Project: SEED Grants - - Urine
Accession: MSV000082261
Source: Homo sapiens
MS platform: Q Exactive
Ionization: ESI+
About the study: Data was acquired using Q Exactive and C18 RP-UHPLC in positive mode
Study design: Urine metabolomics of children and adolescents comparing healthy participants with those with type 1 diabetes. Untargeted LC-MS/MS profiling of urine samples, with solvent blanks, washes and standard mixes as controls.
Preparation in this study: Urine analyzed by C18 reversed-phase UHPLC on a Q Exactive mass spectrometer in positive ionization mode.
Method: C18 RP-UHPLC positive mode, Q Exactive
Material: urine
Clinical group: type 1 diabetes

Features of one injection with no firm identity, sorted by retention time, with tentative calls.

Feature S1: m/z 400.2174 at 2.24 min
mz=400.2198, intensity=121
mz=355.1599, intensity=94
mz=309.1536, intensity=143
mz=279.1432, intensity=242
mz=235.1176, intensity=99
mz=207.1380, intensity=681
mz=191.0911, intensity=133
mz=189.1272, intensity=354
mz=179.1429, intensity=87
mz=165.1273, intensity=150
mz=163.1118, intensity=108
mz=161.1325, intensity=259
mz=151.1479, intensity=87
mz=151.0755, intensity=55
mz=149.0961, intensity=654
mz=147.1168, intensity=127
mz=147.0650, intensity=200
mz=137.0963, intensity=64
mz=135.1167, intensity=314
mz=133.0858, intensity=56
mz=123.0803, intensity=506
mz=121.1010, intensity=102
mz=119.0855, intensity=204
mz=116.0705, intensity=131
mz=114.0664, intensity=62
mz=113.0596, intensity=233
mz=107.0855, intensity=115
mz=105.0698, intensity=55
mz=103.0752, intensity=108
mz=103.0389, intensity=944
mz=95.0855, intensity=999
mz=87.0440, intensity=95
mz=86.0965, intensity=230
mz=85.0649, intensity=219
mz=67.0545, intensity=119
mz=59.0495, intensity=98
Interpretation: Tentative composition C16H34NO10+. Likely class: Carboxylic acids and derivatives. A better scan would help confirm this. Estimated probability 0.88.
Annotated peaks: 59.0495: C3H7O+ | 67.0545: C5H7+ | 85.0649: C5H9O+ | 87.0440: C4H7O2+ | 95.0855: C7H11+ | 103.0389: C4H7O3+ | 103.0752: C5H11O2+ | 105.0698: C8H9+ | 107.0855: C8H11+ | 113.0596: C6H9O2+ | 119.0855: C9H11+ | 121.1010: C9H13+ | 123.0803: C8H11O+ | 133.0858: C6H13O3+ | 135.1167: C10H15+ | 137.0963: C9H13O+ | 147.0650: C6H11O4+ | 147.1168: C11H15+ | 149.0961: C10H13O+ | 151.0755: C9H11O2+ | 151.1479: C11H19+ | 161.1325: C12H17+ | 163.1118: C11H15O+ | 165.1273: C11H17O+ | 179.1429: C12H19O+ | 189.1272: C13H17O+ | 191.0911: C8H15O5+ | 207.1380: C13H19O2+ | 235.1176: C10H19O6+ | 279.1432: C12H23O7+ | 309.1536: C13H25O8+ (loss of C3H9NO2) | 355.1599: C14H27O10+ (loss of C2H7N) | 400.2198: C16H34NO10+ precursor

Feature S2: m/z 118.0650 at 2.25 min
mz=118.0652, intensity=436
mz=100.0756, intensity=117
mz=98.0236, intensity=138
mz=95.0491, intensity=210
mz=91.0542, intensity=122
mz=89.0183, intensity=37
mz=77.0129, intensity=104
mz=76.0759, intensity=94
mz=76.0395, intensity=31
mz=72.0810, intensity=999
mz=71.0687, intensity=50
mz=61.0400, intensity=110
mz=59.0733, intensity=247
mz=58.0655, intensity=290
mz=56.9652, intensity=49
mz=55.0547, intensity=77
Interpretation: Tentative composition C8H8N+.

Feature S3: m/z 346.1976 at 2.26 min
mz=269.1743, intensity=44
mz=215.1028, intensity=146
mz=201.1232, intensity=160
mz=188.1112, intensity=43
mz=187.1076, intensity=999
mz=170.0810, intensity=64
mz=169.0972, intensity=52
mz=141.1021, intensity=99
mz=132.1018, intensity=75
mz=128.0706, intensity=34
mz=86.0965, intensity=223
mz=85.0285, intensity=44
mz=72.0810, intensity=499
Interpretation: [M+H]+ of C15H27N3O6; a weak lead is Asp-Val-Leu, CC(C)CC(NC(=O)C(NC(=O)C(N)CC(=O)O)C(C)C)C(=O)O or something close to it. Estimated probability 0.51.
Annotated peaks: 72.0810: C4H10N+ | 85.0285: C4H5O2+ | 86.0965: C5H12N+ | 132.1018: C6H14NO2+ | 141.1021: C7H13N2O+ | 169.0972: C8H13N2O2+ | 170.0810: C8H12NO3+ | 187.1076: C8H15N2O3+ | 201.1232: C9H17N2O3+ | 215.1028: C9H15N2O4+

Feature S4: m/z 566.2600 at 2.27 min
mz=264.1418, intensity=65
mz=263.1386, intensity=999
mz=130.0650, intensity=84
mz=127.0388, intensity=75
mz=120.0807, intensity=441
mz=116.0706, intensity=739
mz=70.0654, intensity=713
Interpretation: Tentative composition C29H36N5O7+. Estimated probability 0.77.
Annotated peaks: 70.0654: C4H8N+ | 116.0706: C5H10NO2+ | 120.0807: C8H10N+ | 127.0388: C6H7O3+ | 130.0650: C9H8N+ | 263.1386: C14H19N2O3+

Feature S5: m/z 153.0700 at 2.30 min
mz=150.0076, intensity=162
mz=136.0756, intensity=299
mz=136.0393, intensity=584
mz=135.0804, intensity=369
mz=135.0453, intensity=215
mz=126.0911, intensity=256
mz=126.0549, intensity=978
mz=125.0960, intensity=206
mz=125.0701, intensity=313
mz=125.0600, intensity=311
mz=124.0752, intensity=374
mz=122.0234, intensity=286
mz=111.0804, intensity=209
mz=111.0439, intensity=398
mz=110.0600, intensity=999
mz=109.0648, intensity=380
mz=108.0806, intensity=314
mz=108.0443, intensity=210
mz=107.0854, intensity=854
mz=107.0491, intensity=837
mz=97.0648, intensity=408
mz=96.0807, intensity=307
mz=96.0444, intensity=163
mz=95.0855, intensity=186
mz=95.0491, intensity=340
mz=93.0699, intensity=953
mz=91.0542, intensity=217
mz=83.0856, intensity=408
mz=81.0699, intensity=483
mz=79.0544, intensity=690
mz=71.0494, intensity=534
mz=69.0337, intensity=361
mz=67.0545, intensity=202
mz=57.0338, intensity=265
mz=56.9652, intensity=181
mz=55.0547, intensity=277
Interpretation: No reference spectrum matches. No confident formula.

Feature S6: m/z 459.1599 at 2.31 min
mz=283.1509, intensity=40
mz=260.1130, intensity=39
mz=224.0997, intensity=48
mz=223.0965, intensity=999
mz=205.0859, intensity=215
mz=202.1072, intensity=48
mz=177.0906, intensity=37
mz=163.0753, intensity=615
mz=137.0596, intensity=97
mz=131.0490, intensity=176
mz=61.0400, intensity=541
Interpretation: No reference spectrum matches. Ranked ion formulas (unconfirmed): C19H27N2O11+ 0.76. If right, neutral C19H26N2O11, [M+H]+. If C19H27N2O11+: peaks explained: 223.0965 C12H15O4+, 205.0859 C12H13O3+, 202.1072 C9H16NO4+, 163.0753 C10H11O2+, 137.0596 C8H9O2+, 131.0490 C9H7O+.

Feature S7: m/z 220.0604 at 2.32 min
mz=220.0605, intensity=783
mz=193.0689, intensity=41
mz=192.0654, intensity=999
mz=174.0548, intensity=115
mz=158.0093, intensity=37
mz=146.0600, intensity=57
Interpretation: [M+H]+ of C11H9NO4; best candidate, uncertain: 4-hydroxy-8-methoxyquinoline-2-carboxylic acid, COc1cccc2c(O)cc(C(=O)O)nc12. Likely class: Quinolines and derivatives. Estimated probability 0.56.
Chance of each structure for C11H9NO4 [M+H]+: 0.56 4-hydroxy-8-methoxyquinoline-2-carboxylic acid, COc1cccc2c(O)cc(C(=O)O)nc12 | 0.44 other
Annotated peaks: 146.0600: C9H8NO+ (loss of C2H2O3) | 174.0548: C10H8NO2+ (loss of CH2O2) | 192.0654: C10H10NO3+ (loss of CO) | 220.0605: C11H10NO4+ precursor

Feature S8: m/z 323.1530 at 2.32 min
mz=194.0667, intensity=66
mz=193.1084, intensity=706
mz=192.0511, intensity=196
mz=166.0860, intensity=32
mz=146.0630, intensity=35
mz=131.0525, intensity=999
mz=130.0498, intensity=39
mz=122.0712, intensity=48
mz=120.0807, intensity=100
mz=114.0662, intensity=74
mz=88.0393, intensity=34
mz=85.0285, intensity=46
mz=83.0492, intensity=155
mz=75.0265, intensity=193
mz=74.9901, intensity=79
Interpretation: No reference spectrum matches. Ranked ion formulas (unconfirmed): C15H23N4O2S+ 0.19. By mass alone: 120.0807 C8H10N+, 114.0662 C4H8N3O+, 83.0492 C5H7O+.

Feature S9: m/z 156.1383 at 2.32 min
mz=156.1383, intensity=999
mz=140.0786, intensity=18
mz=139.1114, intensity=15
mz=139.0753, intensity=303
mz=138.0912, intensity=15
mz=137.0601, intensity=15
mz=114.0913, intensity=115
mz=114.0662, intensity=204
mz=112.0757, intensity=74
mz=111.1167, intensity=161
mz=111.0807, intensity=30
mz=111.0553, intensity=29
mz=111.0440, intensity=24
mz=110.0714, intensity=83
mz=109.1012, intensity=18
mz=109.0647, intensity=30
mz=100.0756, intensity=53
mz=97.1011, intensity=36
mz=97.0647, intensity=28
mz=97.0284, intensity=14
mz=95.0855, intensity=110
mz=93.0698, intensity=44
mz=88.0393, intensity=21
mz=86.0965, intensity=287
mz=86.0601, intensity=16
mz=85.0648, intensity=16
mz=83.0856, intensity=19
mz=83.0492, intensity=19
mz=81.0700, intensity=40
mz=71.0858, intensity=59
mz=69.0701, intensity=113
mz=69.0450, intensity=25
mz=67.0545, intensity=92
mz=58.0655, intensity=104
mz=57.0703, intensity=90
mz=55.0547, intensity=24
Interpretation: The ion is C9H18NO+. Estimated probability 0.95.
Annotated peaks: 55.0547: C4H7+ | 57.0703: C4H9+ (loss of C5H9NO) | 58.0655: C3H8N+ (loss of C6H10O) | 67.0545: C5H7+ (loss of C4H11NO) | 69.0701: C5H9+ (loss of C4H9NO) | 71.0858: C5H11+ (loss of C4H7NO) | 81.0700: C6H9+ (loss of C3H9NO) | 83.0492: C5H7O+ (loss of C4H11N) | 83.0856: C6H11+ (loss of C3H7NO) | 85.0648: C5H9O+ (loss of C4H9N) | 86.0601: C4H8NO+ (loss of C5H10) | 86.0965: C5H12N+ (loss of C4H6O) | 93.0698: C7H9+ (loss of C2H9NO) | 95.0855: C7H11+ (loss of C2H7NO) | 97.0647: C6H9O+ (loss of C3H9N) | 97.1011: C7H13+ (loss of C2H5NO) | 100.0756: C5H10NO+ (loss of C4H8) | 109.1012: C8H13+ (loss of CH5NO) | 111.0807: C7H11O+ (loss of C2H7N) | 111.1167: C8H15+ (loss of CH3NO) | 112.0757: C6H10NO+ (loss of C3H8) | 114.0913: C6H12NO+ (loss of C3H6) | 139.1114: C9H15O+ (loss of NH3) | 156.1383: C9H18NO+ precursor

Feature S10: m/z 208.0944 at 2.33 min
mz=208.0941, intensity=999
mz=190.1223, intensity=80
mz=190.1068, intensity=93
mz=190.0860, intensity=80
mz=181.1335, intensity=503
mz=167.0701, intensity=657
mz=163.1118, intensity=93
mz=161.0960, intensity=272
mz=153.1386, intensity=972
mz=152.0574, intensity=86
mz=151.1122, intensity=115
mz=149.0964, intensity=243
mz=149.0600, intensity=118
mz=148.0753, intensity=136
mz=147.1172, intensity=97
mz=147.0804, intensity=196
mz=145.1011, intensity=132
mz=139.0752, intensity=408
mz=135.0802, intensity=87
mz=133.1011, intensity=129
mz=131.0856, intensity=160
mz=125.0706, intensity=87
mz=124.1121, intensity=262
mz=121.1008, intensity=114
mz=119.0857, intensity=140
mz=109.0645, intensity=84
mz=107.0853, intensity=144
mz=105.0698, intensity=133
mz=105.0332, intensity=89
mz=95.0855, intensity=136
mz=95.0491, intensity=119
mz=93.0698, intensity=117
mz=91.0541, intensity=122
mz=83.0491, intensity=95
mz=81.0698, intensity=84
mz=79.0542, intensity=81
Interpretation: Tentative composition C9H15NNaO3+. Another ion of the same compound would help confirm this.

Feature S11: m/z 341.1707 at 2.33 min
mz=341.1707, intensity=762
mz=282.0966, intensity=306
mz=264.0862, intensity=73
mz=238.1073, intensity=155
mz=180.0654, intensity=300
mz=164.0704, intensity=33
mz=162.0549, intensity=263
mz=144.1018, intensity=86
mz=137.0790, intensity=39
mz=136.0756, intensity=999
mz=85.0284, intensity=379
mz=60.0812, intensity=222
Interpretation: Tentative composition C16H25N2O6+. Estimated probability 0.66.
Annotated peaks: 60.0812: C3H10N+ | 85.0284: C4H5O2+ | 136.0756: C8H10NO+ | 144.1018: C7H14NO2+ | 162.0549: C9H8NO2+ | 180.0654: C9H10NO3+ | 238.1073: C12H16NO4+ | 264.0862: C13H14NO5+ (loss of C3H11NO) | 282.0966: C13H16NO6+ (loss of C3H9N) | 341.1707: C16H25N2O6+ precursor

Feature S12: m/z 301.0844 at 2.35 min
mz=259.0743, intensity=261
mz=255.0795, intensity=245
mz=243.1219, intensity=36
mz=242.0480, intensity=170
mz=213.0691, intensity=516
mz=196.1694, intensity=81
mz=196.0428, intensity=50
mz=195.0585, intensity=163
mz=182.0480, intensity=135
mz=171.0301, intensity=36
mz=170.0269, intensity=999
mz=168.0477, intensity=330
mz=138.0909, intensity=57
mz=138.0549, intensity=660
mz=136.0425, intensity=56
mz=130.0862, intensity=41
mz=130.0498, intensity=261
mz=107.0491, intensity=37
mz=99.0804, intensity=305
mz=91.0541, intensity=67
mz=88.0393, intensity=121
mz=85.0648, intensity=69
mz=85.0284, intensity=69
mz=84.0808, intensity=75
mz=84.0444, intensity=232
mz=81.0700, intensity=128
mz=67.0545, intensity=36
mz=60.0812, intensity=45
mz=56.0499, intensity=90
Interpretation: C12H17N2O5S+; most likely C12H16N2O5S as [M+H]+. No structure assigned. Likely class: Carboxylic acids and derivatives. Estimated probability 0.81.
Annotated peaks: 56.0499: C3H6N+ | 60.0812: C3H10N+ | 81.0700: C6H9+ | 84.0444: C4H6NO+ | 84.0808: C5H10N+ | 85.0284: C4H5O2+ | 85.0648: C5H9O+ | 88.0393: C3H6NO2+ | 91.0541: C7H7+ | 99.0804: C6H11O+ | 130.0498: C5H8NO3+ | 130.0862: C6H12NO2+ | 136.0425: C4H10NO2S+ | 138.0549: C7H8NO2+ | 138.0909: C8H12NO+ | 168.0477: C8H10NOS+ | 170.0269: C7H8NO2S+ | 182.0480: C5H12NO4S+ | 195.0585: C9H11N2OS+ | 196.0428: C9H10NO2S+ | 213.0691: C9H13N2O2S+ (loss of C3H4O3) | 242.0480: C10H12NO4S+ (loss of C2H5NO) | 255.0795: C11H15N2O3S+ (loss of CH2O2) | 259.0743: C10H15N2O4S+ (loss of C2H2O)

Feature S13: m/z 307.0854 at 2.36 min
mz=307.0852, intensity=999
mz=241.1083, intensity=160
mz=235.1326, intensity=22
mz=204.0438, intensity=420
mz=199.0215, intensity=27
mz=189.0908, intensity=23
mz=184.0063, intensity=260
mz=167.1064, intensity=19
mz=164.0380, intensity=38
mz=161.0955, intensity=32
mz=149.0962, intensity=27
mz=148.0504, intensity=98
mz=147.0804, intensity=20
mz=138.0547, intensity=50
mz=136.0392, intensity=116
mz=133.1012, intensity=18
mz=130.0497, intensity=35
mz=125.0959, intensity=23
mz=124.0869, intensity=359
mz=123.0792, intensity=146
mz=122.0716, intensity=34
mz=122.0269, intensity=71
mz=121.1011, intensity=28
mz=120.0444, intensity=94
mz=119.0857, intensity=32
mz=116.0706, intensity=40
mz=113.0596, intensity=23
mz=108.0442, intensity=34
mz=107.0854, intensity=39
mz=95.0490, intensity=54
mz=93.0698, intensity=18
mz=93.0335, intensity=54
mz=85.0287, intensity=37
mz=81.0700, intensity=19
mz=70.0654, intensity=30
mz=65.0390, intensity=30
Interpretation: Likely Cc1cc(C)nc(NS(=O)(=O)c2ccc(NC=O)cc2)n1 (C13H14N4O3S, [M+H]+). Likely class: Benzene and substituted derivatives. Estimated probability 0.70.
Chance of each structure for C13H14N4O3S [M+H]+: 0.70 Cc1cc(C)nc(NS(=O)(=O)c2ccc(NC=O)cc2)n1 | 0.30 other
Annotated peaks: 65.0390: C5H5+ | 70.0654: C4H8N+ | 81.0700: C6H9+ | 85.0287: C4H5O2+ | 93.0335: C6H5O+ | 93.0698: C7H9+ | 95.0490: C6H7O+ | 107.0854: C8H11+ | 108.0442: C6H6NO+ | 113.0596: C6H9O2+ | 116.0706: C5H10NO2+ | 119.0857: C9H11+ | 120.0444: C7H6NO+ from *c1ccc(NC=O)cc1 | 121.1011: C9H13+ | 122.0269: C3H8NO2S+ | 122.0716: C6H8N3+ from *Nc1nc(C)cc(C)n1 | 123.0792: C6H9N3+• | 124.0869: C6H10N3+ from *Nc1nc(C)cc(C)n1 | 130.0497: C5H8NO3+ | 133.1012: C10H13+ | 136.0392: C7H6NO2+ | 138.0547: C7H8NO2+ | 147.0804: C10H11O+ | 148.0504: C7H6N3O+ | 149.0962: C10H13O+ | 161.0955: C11H13O+ | 164.0380: C5H10NO3S+ | 184.0063: C7H6NO3S+ from *S(=O)(=O)c1ccc(NC=O)cc1 | 204.0438: C6H10N3O3S+ | 241.1083: C13H13N4O+ (loss of H2O2S) | 307.0852: C13H15N4O3S+ precursor

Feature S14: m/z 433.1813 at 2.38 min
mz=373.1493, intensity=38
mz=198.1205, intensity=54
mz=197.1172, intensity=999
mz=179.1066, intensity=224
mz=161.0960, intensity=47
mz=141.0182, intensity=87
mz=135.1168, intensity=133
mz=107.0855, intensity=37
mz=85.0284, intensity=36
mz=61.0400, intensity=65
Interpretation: Tentative composition C18H29N2O10+. Another ion of the same compound would help confirm this. Estimated probability 0.63.
Annotated peaks: 135.1168: C10H15+ | 141.0182: C6H5O4+ | 161.0960: C11H13O+ | 179.1066: C11H15O2+ | 197.1172: C11H17O3+

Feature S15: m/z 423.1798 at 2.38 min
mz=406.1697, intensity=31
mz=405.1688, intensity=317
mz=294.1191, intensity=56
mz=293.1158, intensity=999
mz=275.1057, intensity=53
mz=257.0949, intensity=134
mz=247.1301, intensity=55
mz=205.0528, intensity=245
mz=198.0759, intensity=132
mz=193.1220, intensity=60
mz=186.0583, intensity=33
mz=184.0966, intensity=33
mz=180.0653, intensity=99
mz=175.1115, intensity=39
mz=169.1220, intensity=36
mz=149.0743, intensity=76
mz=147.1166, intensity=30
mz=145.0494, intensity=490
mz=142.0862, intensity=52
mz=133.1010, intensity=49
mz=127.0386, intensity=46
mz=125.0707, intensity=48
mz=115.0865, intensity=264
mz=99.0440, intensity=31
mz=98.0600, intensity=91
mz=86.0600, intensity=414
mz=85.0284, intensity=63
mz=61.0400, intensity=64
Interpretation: [M+H]+ of C17H30N2O8S; best candidate, uncertain: CC(C)(CO)C(O)C(=O)NCCC(=O)NCCSC(=O)CC(O)CCC(=O)O. Estimated probability 0.66.
Chance of each structure for C17H30N2O8S [M+H]+: 0.66 CC(C)(CO)C(O)C(=O)NCCC(=O)NCCSC(=O)CC(O)CCC(=O)O | 0.34 other
Annotated peaks: 85.0284: C4H5O2+ | 86.0600: C4H8NO+ | 98.0600: C5H8NO+ | 115.0865: C5H11N2O+ | 125.0707: C6H9N2O+ | 127.0386: C6H7O3+ | 133.1010: C10H13+ | 142.0862: C7H12NO2+ | 145.0494: C6H9O4+ | 149.0743: C5H13N2OS+ | 180.0653: C9H10NO3+ | 193.1220: C12H17O2+ | 198.0759: C9H12NO4+ | 205.0528: C8H13O4S+ | 257.0949: C11H17N2O3S+ | 275.1057: C11H19N2O4S+ | 293.1158: C11H21N2O5S+ | 405.1688: C17H29N2O7S+ (loss of H2O)

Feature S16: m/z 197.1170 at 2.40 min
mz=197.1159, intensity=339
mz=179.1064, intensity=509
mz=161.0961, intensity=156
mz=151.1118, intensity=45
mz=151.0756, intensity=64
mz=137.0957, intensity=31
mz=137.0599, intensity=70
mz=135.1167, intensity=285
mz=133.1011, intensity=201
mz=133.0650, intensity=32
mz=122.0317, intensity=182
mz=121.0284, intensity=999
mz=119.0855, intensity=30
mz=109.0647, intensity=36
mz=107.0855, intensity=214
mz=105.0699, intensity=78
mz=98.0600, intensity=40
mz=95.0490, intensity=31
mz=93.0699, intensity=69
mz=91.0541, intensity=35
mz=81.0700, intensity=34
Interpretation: The ion is C11H17O3+. Another ion of the same compound would help confirm this. Estimated probability 0.94.
Annotated peaks: 93.0699: C7H9+ | 105.0699: C8H9+ (loss of C3H8O3) | 107.0855: C8H11+ (loss of C3H6O3) | 133.1011: C10H13+ (loss of CH2O2 + H2O) | 135.1167: C10H15+ (loss of CH2O3) | 137.0599: C8H9O2+ (loss of C3H8O) | 151.0756: C9H11O2+ (loss of C2H6O) | 151.1118: C10H15O+ (loss of CH2O2) | 161.0961: C11H13O+ (loss of 2 H2O) | 179.1064: C11H15O2+ (loss of H2O) | 197.1159: C11H17O3+ precursor
